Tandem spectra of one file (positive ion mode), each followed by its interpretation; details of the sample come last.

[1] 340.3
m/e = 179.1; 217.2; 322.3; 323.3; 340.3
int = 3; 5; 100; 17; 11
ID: Best ion formula, uncertain: C21H42NO2+. (p = 0.67). Observed at 6.7 min.

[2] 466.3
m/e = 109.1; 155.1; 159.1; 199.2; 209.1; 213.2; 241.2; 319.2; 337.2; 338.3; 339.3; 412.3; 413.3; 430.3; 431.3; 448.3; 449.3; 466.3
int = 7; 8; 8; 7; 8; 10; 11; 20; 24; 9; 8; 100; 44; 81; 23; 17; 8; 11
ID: [M+H]+ of C26H43NO6, probably glycocholic acid, CC(CCC(=O)NCC(=O)O)C1CCC2C3C(O)CC4CC(O)CCC4(C)C3CC(O)C12C. (p = 0.89). Observed at 3.0 min.
Structure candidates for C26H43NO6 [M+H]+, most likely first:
  glycocholic acid, CC(CCC(=O)NCC(=O)O)C1CCC2C3C(O)CC4CC(O)CCC4(C)C3CC(O)C12C (0.89)
  none of these (0.11)

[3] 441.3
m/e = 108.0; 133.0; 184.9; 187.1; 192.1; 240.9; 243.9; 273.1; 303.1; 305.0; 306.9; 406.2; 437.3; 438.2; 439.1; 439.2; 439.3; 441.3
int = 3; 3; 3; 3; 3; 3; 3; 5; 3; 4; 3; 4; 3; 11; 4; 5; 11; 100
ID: Best ion formula, uncertain: C26H42NaO4+. A better scan would help confirm this. Observed at 10.4 min.

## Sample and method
Organism: Cyanobacteria
Acquired on: maXis
Preparation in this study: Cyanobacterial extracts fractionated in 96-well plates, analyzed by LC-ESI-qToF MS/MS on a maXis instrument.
Method: LC-ESI-qToF MS/MS, maXis
Study: Cyanobacteria
